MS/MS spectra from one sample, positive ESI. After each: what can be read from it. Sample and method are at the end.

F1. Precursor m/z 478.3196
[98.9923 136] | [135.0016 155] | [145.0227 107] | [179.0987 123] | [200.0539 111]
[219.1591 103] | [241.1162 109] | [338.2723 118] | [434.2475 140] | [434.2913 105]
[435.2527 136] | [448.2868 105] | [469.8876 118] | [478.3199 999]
Best ion formula, uncertain: C33H40N3+. A better scan would help confirm this. Some main peaks are unassigned, so the spectrum may be mixed. It comes off at 7.4 min.

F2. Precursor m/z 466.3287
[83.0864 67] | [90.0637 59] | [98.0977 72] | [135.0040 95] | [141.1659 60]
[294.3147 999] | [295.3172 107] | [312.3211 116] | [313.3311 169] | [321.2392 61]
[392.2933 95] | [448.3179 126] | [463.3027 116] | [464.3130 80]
Likely the lipid LPE O-18:1 (C23H48NO6P, [M+H]+). (p = 0.74). It comes off at 7.5 min.
Peaks: 83.0864 C6H11+ | 294.3147 C20H40N+ (loss of C3H9O6P) | 392.2933 C20H43NO4P+ (loss of C3H6O2) | 448.3179 C23H47NO5P+ (loss of H2O)

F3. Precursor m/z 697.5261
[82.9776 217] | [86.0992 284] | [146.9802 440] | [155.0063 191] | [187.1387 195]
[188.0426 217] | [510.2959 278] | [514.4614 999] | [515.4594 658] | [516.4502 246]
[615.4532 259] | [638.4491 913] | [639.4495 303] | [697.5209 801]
C37H75N2NaO6P+; most likely C37H75N2O6P as [M+Na]+. No structure assigned. (p = 0.74). It comes off at 7.6 min.
Peaks: 638.4491 C34H66NNaO6P+ (loss of C3H9N) | 697.5209 C37H75N2NaO6P+ precursor

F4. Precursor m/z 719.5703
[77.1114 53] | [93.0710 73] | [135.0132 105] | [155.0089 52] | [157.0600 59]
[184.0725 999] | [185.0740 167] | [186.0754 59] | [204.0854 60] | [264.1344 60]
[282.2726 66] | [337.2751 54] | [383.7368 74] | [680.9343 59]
Best ion formula, uncertain: C39H80N2O7P+. (p = 0.74). It comes off at 7.6 min.
Peaks: 93.0710 C7H9+ | 155.0089 C5H3N2O4+ | 157.0600 C6H9N2O3+ | 264.1344 C11H23NO4P+

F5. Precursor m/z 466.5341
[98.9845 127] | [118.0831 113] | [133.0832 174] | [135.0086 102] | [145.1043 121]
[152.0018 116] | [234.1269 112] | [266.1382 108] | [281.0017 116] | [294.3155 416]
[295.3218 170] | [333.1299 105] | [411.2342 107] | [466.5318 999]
Best ion formula, uncertain: C32H68N+. Some main peaks are unassigned, so the spectrum may be mixed. It comes off at 7.6 min.

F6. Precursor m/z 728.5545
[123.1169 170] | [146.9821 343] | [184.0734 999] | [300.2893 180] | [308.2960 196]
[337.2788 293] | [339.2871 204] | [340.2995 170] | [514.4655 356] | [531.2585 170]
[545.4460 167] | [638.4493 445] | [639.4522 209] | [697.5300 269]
Best ion formula, uncertain: C41H79NO7P+. A better scan would help confirm this. It comes off at 7.9 min.

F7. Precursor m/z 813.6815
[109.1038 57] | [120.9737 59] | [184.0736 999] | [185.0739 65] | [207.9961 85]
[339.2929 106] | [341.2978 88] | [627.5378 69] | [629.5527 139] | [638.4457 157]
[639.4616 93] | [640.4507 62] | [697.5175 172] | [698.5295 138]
Likely the lipid SM 42:2;O2 (C47H93N2O6P, [M+H]+). (p = 0.74). It comes off at 8.1 min.

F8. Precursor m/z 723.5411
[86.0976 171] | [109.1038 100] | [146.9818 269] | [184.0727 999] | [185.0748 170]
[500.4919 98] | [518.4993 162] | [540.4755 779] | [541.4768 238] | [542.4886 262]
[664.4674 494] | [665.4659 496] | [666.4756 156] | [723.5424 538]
Best ion formula, uncertain: C39H77N2NaO6P+. (p = 0.74). It comes off at 8.2 min.
Peaks: 146.9818 C2H5NaO4P+ | 664.4674 C36H68NNaO6P+ (loss of C3H9N) | 665.4659 C35H67N2NaO6P+ (loss of C4H10) | 723.5424 C39H77N2NaO6P+ precursor

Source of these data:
Sample origin: Homo sapiens
MS platform: maXis
Material: sputum
Method: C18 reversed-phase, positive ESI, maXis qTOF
Study: Cross Sectional CF Sputum Samples
Keywords: cystic fibrosis, sputum
